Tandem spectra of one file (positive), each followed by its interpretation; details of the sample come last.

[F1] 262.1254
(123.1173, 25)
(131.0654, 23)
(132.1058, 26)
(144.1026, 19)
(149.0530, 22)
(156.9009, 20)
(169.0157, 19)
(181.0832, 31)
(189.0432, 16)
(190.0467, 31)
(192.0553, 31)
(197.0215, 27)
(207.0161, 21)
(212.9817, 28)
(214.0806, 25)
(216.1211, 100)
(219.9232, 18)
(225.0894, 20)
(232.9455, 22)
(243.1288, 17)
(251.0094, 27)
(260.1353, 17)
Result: Neutral losses: CH2O2 to 216.1211. Low-mass fragments fit 144.1026 C7H14NO2+, 123.1173 C9H15+. No confident formula. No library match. Retention time: 0.8 min.

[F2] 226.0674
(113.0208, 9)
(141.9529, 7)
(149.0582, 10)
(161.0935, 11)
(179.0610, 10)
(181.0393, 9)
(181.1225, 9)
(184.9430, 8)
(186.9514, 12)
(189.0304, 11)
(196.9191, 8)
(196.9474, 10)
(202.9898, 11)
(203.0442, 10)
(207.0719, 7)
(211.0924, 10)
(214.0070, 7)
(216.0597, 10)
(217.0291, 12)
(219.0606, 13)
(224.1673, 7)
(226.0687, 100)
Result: Ion formula probably C8H13NNaO5+. Another ion of the same compound would help confirm this. Retention time: 1.2 min.

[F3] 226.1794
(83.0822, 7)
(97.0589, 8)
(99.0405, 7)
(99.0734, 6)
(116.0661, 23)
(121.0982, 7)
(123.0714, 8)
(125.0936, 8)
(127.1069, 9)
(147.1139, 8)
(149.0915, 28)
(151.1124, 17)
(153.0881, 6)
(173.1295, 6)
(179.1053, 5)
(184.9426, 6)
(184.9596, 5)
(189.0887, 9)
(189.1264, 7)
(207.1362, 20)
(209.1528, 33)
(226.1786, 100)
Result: Ion formula probably C13H24NO2+. Retention time: 2.6 min.

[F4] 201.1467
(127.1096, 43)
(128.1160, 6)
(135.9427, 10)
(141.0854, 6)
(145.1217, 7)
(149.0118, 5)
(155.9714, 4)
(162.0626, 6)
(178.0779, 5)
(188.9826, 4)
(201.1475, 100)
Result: Candidate ion formulas, none certain: C11H21O3+ (score 0.16, explains 33%). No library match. Retention time: 3.5 min.

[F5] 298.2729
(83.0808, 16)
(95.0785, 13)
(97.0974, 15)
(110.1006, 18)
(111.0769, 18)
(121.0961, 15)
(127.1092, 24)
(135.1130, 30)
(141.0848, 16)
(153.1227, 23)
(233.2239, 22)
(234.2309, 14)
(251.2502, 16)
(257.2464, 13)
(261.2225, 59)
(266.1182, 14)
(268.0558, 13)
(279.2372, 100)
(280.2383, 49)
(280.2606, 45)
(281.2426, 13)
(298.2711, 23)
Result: Ion formula probably C18H36NO2+. Some main peaks are unassigned, so the spectrum may be mixed. Retention time: 3.9 min.

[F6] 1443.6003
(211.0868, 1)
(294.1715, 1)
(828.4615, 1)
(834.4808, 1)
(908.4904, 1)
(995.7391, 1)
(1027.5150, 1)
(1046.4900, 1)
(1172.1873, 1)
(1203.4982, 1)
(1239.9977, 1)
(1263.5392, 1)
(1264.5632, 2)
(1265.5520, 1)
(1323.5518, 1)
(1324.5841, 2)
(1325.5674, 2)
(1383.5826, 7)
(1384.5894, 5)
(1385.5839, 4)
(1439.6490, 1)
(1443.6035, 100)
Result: Neutral losses: C2H4O2 to 1383.5826, C6H12O6 to 1263.5392. No confident formula. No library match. Retention time: 4.4 min.

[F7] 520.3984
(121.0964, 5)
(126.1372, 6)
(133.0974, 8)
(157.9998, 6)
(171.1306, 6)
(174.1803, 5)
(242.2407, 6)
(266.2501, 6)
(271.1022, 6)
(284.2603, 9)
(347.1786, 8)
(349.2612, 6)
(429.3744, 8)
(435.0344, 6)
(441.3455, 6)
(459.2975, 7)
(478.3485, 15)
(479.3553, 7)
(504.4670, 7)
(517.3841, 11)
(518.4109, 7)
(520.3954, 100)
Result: Ion formula probably C29H55NNaO5+. Another ion of the same compound would help confirm this. Retention time: 6.2 min.

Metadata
Sample origin: Homo sapiens
Instrument: maXis
Clinical group: healthy
Material: skin
Study: DrugMetabolism
Keywords: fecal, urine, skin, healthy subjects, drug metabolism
